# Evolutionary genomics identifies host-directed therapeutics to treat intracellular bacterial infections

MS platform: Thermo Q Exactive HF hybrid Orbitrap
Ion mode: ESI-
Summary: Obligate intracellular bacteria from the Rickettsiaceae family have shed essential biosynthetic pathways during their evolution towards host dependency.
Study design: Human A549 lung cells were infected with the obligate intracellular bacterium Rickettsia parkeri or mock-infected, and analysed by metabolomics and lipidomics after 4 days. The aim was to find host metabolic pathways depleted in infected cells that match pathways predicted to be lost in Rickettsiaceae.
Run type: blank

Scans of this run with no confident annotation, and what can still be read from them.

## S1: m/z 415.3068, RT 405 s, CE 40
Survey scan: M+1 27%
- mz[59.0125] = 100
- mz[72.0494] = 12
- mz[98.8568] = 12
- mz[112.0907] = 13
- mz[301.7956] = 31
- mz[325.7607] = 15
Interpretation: Best ion formula, uncertain: C23H43O6-. This scan alone may not settle the call.

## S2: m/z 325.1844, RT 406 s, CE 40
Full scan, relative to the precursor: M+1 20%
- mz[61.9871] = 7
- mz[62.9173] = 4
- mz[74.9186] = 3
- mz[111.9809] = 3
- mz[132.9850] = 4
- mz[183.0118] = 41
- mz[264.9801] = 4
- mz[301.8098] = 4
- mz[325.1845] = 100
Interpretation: Best ion formula, uncertain: C18H29O3S-.
Peak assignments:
- 183.0118 C8H7O3S-
- 325.1845 precursor

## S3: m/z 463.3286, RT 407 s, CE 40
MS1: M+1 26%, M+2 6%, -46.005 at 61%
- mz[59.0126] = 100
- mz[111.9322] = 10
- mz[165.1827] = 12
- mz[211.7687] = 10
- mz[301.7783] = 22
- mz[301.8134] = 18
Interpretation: Best ion formula, uncertain: C24H47O8-. This scan alone may not settle the call.

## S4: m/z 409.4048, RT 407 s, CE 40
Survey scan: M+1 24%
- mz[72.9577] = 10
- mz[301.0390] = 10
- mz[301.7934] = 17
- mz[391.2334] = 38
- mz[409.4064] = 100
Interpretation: Best ion formula, uncertain: C27H53O2-.

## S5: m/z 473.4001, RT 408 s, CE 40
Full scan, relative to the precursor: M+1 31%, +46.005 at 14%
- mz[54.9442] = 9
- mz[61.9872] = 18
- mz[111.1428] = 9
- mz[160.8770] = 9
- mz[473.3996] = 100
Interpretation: Best ion formula, uncertain: C31H53O3-.

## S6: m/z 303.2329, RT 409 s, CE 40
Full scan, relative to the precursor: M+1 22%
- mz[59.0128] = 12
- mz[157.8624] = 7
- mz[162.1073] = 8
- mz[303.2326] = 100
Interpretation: Best ion formula, uncertain: C20H31O2-.

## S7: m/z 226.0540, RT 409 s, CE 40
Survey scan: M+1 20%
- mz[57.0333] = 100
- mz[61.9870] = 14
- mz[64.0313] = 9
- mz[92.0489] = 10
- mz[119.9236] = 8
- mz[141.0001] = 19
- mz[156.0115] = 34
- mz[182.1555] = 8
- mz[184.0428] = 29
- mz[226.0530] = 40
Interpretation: Best ion formula, uncertain: C10H12NO3S-. This spectrum alone may not be enough to confirm it.

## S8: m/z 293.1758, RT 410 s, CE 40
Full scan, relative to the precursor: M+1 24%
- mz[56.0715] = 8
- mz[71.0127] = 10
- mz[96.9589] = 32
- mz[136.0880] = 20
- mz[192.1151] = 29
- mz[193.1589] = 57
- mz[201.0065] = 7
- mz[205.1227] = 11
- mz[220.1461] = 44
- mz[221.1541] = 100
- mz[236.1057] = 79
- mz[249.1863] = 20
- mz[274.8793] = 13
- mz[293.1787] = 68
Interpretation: Precursor loses CO2 to 249.1863. No confident formula. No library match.

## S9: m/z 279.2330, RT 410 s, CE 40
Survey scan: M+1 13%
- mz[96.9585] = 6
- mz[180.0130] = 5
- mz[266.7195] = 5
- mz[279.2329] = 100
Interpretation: Best ion formula, uncertain: C18H31O2-.

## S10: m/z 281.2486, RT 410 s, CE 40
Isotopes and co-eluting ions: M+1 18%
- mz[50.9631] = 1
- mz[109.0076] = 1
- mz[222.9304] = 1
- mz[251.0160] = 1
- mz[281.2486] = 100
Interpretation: Best ion formula, uncertain: C18H33O2-.

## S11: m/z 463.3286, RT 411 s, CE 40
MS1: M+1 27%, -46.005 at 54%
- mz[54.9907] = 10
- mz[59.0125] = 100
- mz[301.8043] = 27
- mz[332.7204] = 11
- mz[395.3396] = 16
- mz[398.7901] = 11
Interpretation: Best ion formula, uncertain: C24H47O8-. This scan alone may not settle the call.

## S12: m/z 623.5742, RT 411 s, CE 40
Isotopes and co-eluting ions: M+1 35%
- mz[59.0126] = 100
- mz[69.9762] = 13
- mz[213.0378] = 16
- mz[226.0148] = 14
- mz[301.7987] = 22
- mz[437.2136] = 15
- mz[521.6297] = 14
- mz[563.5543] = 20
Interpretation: Best ion formula, uncertain: C38H75N2O4-. This scan alone may not settle the call.

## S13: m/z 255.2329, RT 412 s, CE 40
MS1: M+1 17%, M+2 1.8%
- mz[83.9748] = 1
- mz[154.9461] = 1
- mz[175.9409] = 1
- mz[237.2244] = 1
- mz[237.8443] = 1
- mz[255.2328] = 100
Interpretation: Best ion formula, uncertain: C16H31O2-.

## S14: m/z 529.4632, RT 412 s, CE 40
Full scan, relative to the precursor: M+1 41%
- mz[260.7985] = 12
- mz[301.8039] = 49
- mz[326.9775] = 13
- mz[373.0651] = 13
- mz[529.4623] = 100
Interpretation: Best ion formula, uncertain: C35H61O3-. This scan alone may not settle the call.

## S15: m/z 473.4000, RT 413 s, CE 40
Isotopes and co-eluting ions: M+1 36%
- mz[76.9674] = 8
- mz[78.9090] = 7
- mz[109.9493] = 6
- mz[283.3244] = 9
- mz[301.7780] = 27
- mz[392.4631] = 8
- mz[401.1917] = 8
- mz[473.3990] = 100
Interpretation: Best ion formula, uncertain: C31H53O3-. This scan alone may not settle the call.

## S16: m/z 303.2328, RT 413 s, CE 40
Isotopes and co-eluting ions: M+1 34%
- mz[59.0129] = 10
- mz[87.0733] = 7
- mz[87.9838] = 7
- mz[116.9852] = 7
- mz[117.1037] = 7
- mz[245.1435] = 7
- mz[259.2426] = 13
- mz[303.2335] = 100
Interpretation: Likely formula C20H32O2 ([M-H]-, ion C20H31O2-).

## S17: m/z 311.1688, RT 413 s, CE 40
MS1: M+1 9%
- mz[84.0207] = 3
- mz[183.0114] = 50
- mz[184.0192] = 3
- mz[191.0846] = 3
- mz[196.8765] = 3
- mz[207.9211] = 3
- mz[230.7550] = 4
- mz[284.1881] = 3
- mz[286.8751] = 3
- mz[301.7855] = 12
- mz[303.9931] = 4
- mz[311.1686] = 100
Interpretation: Best ion formula, uncertain: C17H27O3S-.
Peak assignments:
- 183.0114 C8H7O3S-
- 311.1686 precursor
Candidates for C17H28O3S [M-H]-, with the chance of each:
- C11-LAS, CCCCCCC(CCCC)c1ccc(S(=O)(=O)O)cc1 0.23
- 4-undecan-3-ylbenzenesulfonic acid, CCCCCCCCC(CC)c1ccc(S(=O)(=O)O)cc1 0.12
- 4-undecylbenzenesulfonic acid, CCCCCCCCCCCc1ccc(S(=O)(=O)O)cc1 0.09
- something else 0.56

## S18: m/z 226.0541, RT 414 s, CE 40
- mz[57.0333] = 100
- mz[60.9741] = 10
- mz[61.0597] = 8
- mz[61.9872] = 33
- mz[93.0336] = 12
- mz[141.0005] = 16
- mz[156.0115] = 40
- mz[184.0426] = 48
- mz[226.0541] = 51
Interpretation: The ion is C10H12NO3S-. This scan alone may not settle the call.

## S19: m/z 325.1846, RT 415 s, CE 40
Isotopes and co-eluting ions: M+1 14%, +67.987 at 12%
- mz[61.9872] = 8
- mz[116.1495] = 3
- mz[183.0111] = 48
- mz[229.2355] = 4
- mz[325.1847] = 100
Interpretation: The ion is C18H29O3S-. This scan alone may not settle the call.

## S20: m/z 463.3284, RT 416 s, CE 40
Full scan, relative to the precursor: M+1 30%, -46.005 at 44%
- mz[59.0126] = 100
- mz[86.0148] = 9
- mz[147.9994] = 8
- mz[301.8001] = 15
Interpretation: Best ion formula, uncertain: C24H47O8-. This scan alone may not settle the call.

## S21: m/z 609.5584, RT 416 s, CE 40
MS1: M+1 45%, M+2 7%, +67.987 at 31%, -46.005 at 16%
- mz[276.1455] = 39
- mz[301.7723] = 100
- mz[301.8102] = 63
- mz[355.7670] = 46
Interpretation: Likely inorganic or metal-containing ion.

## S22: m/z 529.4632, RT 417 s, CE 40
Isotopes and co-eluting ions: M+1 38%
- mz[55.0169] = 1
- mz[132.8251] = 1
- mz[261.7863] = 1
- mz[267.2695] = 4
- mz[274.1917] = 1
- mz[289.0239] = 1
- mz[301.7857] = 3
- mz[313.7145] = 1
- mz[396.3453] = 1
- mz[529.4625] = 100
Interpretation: Best ion formula, uncertain: C35H61O3-. This scan alone may not settle the call.

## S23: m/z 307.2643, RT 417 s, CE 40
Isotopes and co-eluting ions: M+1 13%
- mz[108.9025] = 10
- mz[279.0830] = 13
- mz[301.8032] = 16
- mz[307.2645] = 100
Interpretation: Best ion formula, uncertain: C20H35O2-. Possibly formed in the source.

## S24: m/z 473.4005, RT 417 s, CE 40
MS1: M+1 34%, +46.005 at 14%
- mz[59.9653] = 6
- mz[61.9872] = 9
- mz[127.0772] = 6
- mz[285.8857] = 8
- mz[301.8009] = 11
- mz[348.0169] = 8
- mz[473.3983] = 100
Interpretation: Best ion formula, uncertain: C31H53O3-. This scan alone may not settle the call.

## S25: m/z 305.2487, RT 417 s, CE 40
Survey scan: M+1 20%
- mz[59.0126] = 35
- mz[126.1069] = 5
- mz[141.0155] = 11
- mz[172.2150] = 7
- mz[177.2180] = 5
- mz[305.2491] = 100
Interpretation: The ion is C20H33O2-.

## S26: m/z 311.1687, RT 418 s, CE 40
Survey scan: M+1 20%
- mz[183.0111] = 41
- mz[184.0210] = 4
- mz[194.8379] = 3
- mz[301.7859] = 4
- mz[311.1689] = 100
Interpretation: The ion is C17H27O3S-. This scan alone may not settle the call.

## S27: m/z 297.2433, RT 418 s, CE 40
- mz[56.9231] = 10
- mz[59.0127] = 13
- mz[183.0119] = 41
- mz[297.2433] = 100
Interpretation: Likely formula C18H34O3 ([M-H]-, ion C18H33O3-).

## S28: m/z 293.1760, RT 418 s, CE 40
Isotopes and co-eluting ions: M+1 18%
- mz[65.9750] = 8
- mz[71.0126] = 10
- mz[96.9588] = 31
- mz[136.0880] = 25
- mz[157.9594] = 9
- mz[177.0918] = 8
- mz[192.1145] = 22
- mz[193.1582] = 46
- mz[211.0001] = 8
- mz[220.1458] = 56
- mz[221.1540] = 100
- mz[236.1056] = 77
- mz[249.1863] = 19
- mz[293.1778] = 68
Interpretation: Precursor loses CO2 to 249.1863. No confident formula. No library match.

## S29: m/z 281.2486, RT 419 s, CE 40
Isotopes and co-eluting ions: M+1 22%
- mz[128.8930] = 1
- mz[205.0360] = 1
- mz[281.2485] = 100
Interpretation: Best ion formula, uncertain: C18H33O2-. This scan alone may not settle the call.
